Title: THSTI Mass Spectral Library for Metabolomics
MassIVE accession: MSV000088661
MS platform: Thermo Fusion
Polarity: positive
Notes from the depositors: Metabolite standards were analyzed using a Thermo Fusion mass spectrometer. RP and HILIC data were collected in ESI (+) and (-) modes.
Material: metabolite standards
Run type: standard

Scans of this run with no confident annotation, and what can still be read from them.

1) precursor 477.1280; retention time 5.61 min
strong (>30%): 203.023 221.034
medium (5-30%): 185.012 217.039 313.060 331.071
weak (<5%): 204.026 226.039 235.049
Likely metal adduct ion. Estimated probability 0.73.

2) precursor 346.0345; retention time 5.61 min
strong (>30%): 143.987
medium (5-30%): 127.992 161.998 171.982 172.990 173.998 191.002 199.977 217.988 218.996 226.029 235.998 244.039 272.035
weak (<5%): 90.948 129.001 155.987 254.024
Likely iron adduct ion: FeC12H18O8+. Estimated probability 0.73.

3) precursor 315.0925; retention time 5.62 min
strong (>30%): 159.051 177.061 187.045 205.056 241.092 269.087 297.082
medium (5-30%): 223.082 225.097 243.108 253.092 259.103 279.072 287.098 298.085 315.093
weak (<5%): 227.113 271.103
Losses from the precursor: H2O to 297.082, CO to 287.098, CH2O2 to 269.087, C2H2O3 to 241.092.

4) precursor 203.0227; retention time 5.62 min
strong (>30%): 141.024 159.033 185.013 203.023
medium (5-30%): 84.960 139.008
Losses from the precursor: H2O to 185.013, CO2 to 159.033.

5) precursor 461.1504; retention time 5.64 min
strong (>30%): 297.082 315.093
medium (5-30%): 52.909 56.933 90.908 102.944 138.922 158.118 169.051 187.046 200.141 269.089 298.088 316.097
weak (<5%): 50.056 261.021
Losses from the precursor: C6H10O4 to 315.093. Small ions: 169.051 C9H5N4+, 158.118 C8H16NO2+.

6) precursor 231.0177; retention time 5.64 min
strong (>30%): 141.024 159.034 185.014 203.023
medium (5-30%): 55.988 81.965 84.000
Likely calcium adduct ion: CaC7H11O6+. Estimated probability 0.60.

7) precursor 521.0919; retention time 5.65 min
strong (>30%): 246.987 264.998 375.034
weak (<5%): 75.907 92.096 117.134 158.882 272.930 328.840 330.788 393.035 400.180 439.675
Losses from the precursor: C6H10O4 to 375.034. Ranked ion formulas (unconfirmed): C23H21O14+, score 0.74.

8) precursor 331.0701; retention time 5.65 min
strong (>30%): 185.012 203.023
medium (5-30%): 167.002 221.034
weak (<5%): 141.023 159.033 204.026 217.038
Losses from the precursor: C6H10O4 to 185.012.

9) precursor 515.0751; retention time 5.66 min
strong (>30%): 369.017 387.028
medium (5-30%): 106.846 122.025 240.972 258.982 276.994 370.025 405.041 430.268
Losses from the precursor: C6H10O4 to 369.017. Ranked ion formulas (unconfirmed): C15H23N4O12S2+, score 0.17.

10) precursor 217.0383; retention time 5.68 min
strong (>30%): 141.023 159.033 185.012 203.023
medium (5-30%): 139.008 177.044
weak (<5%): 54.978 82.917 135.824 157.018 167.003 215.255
Likely calcium adduct ion: CaC7H13O5+. Estimated probability 0.85.

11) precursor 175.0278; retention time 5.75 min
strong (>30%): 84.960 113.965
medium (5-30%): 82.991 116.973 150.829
Likely inorganic or metal-containing ion. This scan alone may not settle the call. Estimated probability 0.78.

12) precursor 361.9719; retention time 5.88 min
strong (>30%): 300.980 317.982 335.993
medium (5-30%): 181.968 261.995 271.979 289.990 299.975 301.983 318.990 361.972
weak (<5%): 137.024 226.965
Likely inorganic or metal-containing ion. Estimated probability 0.80.

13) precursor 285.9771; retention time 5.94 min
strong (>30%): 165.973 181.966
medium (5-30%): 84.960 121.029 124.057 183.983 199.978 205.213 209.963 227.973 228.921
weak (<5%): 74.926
Likely inorganic or metal-containing ion. Estimated probability 0.65.

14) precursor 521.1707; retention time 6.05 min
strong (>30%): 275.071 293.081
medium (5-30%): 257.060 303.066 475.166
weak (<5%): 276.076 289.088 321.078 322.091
Losses from the precursor: CH2O2 to 475.166. Ranked ion formulas (unconfirmed): C23H29N4O8S+, score 0.20.

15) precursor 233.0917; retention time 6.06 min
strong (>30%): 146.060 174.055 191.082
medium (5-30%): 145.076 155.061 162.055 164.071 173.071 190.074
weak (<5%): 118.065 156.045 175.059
Ion C12H13N2O3+, likely [M+H]+ of C12H12N2O3; structure open. Estimated probability 0.77.
Peaks:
118.065 C8H8N+ (loss of C4H5NO3)
145.076 C9H9N2+ (loss of C3H4O3)
146.060 C9H8NO+ (loss of C3H5NO2)
155.061 C10H7N2+ (loss of C2H6O3)
162.055 C9H8NO2+ (loss of C3H5NO)
164.071 C9H10NO2+ (loss of C3H3NO)
173.071 C10H9N2O+ (loss of C2H4O2)
174.055 C10H8NO2+ (loss of C2H5NO)
191.082 C10H11N2O2+ (loss of C2H2O)

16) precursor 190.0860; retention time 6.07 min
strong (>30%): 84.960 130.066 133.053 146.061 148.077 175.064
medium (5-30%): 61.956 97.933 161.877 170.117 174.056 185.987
Best ion formula, uncertain: C11H12NO2+. This scan alone may not settle the call.

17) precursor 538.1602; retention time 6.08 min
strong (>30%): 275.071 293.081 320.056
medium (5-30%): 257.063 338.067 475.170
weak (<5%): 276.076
Ranked ion formulas (unconfirmed): C25H27F3N3O5S+, score 0.41.

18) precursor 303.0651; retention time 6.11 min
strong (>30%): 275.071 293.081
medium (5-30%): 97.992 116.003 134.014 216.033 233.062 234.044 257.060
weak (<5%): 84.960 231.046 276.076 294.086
Losses from the precursor: CO to 275.071, CH2O2 to 257.060.

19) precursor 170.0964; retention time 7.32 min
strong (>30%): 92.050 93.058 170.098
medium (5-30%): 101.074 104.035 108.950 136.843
Ion formula C12H12N+; adduct and structure open. This scan alone may not settle the call. Estimated probability 0.98.
Peaks:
92.050 C6H6N+ (loss of C6H6)
93.058 C6H7N+•
170.098 C12H12N+ (precursor)

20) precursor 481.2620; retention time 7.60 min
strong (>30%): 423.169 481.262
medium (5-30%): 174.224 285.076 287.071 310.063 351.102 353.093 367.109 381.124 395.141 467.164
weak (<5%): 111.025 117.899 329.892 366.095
Best ion formula, uncertain: C20H42NaO11+. This ion alone may not settle the call. Some main peaks are unassigned, so the spectrum may be mixed.

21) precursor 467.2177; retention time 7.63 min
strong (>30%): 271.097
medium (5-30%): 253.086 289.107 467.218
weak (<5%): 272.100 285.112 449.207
Best ion formula, uncertain: C26H31N2O6+. Estimated probability 0.66.
Peaks:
253.086 C16H13O3+
271.097 C16H15O4+ (loss of C10H16N2O2)
289.107 C16H17O5+ (loss of C10H14N2O)
467.218 C26H31N2O6+ (precursor)

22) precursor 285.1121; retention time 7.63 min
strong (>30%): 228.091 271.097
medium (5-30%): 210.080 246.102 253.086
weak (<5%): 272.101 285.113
Ion C17H17O4+, likely [M+H]+ of C17H16O4; structure open. Estimated probability 0.75.
Peaks:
253.086 C16H13O3+ (loss of CH4O)
271.097 C16H15O4+ (loss of CH2)
285.113 C17H17O4+ (precursor)
Chance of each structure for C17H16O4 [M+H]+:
Mollugin, COC(=O)c1c2c(c3ccccc3c1O)OC(C)(C)C=C2: 32%
something else: 68%

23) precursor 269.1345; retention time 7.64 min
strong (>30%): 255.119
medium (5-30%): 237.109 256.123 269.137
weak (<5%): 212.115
Losses from the precursor: CH4O to 237.109. Ranked ion formulas (unconfirmed): C15H19F2O2+, score 0.78; C9H21N2O7+, score 0.21. If C15H19F2O2+: peaks explained: 255.119 C14H17F2O2+, 237.109 C14H15F2O+.

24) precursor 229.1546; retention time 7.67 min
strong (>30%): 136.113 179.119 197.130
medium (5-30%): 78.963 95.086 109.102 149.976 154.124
Best ion formula, uncertain: C11H21N2O3+. This spectrum alone may not be enough to confirm it.

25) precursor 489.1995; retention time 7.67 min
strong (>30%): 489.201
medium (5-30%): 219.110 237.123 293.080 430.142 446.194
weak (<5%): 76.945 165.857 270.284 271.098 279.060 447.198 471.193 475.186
Losses from the precursor: HNCO to 446.194. Ranked ion formulas (unconfirmed): C26H30N2NaO6+, score 0.31.
